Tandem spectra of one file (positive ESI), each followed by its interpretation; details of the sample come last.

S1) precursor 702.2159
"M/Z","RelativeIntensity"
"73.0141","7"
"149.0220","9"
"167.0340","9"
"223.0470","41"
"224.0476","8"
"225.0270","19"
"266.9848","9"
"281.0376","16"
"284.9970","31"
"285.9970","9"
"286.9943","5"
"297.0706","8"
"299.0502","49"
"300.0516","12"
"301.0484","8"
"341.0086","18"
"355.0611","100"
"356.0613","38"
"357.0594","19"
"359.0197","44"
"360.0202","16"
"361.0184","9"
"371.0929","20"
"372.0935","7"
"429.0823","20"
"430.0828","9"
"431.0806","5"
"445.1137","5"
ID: Formula candidates: C32H36N3O15+ (score 0.16, explains 93%). Retention time: 410 s.

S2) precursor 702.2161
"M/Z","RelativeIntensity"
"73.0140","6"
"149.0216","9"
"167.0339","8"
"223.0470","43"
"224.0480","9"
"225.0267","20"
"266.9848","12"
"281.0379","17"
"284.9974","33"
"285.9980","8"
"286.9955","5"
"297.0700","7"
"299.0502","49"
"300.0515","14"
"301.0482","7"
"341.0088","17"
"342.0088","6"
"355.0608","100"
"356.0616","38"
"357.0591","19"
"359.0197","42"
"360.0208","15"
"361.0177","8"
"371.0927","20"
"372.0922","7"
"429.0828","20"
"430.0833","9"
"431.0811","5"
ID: Formula candidates: C33H40N3O10S2+ (score 0.14, explains 100%). Retention time: 413 s.

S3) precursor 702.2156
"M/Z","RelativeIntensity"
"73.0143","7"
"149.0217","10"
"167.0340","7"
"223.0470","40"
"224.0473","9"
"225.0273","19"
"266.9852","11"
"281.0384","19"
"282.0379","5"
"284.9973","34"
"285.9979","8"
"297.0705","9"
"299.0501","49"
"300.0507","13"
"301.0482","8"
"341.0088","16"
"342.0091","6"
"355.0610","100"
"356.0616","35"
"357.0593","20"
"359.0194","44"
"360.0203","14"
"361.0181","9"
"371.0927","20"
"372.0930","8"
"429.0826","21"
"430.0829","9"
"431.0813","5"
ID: Formula candidates: C32H36N3O15+ (score 0.16, explains 94%). Retention time: 415 s.

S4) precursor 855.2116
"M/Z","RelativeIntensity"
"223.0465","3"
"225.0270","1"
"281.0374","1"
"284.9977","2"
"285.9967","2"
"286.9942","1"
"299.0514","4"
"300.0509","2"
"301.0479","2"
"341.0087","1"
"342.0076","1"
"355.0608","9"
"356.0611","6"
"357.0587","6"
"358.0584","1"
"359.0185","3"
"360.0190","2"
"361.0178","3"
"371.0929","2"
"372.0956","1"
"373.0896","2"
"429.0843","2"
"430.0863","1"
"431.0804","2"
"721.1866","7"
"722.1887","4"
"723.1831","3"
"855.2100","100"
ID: Best ion formula, uncertain: C42H40NaO18+. This scan alone may not settle the call. Retention time: 452 s.

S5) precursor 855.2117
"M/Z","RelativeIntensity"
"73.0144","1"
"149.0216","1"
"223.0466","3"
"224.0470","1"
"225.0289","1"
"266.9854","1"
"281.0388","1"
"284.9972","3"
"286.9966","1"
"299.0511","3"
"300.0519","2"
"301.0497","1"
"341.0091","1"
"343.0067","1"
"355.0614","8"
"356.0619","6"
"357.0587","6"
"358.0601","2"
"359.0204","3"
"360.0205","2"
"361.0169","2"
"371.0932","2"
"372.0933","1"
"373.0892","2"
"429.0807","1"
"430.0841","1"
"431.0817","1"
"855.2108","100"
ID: Best ion formula, uncertain: C42H40NaO18+. This scan alone may not settle the call. Retention time: 453 s.

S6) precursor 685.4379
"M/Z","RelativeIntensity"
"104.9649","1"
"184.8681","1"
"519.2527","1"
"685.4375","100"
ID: Best ion formula, uncertain: C42H63NaO4P+. This ion alone may not settle the call. Retention time: 454 s.

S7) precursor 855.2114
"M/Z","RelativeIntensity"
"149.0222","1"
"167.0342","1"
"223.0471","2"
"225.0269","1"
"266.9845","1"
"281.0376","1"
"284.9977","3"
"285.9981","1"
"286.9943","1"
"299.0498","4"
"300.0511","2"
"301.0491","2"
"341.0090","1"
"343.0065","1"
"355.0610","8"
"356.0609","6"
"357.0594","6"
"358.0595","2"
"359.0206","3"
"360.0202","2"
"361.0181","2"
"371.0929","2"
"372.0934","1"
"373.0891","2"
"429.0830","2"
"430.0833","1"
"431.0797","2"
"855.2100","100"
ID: Best ion formula, uncertain: C42H40NaO18+. This scan alone may not settle the call. Retention time: 455 s.

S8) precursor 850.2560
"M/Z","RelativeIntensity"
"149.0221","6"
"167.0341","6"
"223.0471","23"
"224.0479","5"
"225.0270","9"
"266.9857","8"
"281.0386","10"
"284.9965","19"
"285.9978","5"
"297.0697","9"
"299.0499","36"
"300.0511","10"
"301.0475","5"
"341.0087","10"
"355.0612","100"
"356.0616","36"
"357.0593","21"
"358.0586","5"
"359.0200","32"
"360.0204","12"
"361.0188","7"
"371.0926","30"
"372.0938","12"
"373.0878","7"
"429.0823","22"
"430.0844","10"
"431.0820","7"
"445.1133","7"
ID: Best ion formula, uncertain: C42H44NO18+. This ion alone may not settle the call. Retention time: 455 s.

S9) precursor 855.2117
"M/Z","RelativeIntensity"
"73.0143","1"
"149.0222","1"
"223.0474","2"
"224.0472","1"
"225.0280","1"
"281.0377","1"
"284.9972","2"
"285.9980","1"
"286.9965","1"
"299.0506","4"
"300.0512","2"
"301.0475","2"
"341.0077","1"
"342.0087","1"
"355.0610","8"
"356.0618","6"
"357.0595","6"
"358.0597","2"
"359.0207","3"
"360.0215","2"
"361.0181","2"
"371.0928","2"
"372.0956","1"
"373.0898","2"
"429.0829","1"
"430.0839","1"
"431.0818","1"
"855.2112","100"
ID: Best ion formula, uncertain: C42H40NaO18+. This scan alone may not settle the call. Retention time: 457 s.

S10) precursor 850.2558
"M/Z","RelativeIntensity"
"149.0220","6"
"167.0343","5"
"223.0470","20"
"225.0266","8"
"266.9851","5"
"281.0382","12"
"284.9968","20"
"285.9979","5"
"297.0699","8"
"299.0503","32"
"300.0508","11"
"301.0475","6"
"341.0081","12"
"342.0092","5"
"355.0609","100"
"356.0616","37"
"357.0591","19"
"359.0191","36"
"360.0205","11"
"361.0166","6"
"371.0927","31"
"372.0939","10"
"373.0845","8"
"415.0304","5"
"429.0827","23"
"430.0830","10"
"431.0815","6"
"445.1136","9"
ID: Best ion formula, uncertain: C42H44NO18+. This ion alone may not settle the call. Retention time: 457 s.

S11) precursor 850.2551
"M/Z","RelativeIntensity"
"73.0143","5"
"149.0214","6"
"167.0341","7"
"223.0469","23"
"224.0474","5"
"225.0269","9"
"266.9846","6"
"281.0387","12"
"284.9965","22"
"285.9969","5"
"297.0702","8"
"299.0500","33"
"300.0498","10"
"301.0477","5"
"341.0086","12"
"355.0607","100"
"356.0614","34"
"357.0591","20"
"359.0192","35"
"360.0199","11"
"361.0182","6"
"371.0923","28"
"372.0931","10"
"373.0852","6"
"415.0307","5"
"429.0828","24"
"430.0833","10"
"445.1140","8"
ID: Best ion formula, uncertain: C42H44NO18+. This ion alone may not settle the call. Retention time: 458 s.

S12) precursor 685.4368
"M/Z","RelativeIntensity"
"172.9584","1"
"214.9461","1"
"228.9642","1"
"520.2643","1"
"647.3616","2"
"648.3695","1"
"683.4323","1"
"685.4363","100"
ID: Ion formula C42H63NaO4P+; adduct and structure open. This ion alone may not settle the call. Retention time: 459 s.

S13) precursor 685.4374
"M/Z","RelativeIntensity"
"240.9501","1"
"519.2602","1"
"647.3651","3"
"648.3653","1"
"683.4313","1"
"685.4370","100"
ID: Ion formula C42H63NaO4P+; adduct and structure open. This ion alone may not settle the call. Retention time: 460 s.

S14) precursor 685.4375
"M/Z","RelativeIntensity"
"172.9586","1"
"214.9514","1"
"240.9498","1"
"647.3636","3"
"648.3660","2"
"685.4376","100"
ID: Best ion formula, uncertain: C42H63NaO4P+. This ion alone may not settle the call. Retention time: 462 s.

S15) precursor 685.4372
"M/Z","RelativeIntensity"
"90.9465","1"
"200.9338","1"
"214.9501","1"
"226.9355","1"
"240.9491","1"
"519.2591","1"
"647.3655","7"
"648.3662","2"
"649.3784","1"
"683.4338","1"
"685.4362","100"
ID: Best ion formula, uncertain: C42H63NaO4P+. This ion alone may not settle the call. Retention time: 463 s.

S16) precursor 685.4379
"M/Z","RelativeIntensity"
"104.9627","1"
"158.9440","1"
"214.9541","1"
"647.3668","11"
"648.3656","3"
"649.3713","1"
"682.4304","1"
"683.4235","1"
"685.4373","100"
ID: Best ion formula, uncertain: C42H63NaO4P+. This ion alone may not settle the call. Retention time: 465 s.

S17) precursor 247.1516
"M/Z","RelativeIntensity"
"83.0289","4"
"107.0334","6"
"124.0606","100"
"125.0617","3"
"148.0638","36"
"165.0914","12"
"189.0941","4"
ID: Not annotated. Retention time: 488 s.

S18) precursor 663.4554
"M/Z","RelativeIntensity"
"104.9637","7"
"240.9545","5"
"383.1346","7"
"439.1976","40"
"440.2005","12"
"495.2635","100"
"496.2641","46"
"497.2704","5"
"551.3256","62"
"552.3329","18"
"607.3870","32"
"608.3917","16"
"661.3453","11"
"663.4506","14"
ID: Ion formula C42H64O4P+; adduct and structure open. This scan alone may not settle the call. Retention time: 510 s.

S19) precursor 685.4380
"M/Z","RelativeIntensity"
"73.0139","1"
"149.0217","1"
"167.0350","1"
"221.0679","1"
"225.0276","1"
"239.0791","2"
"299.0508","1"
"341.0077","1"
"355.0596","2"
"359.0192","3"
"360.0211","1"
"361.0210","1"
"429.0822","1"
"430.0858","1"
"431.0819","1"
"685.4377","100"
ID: Best ion formula, uncertain: C42H63NaO4P+. This ion alone may not settle the call. Retention time: 527 s.

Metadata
Instrument: impact HD
Preparation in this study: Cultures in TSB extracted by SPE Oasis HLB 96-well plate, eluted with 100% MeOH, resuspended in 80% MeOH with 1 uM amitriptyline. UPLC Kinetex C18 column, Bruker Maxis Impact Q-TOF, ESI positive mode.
Run type: pooled QC
Dataset: Human Skin Microbiome Isolates
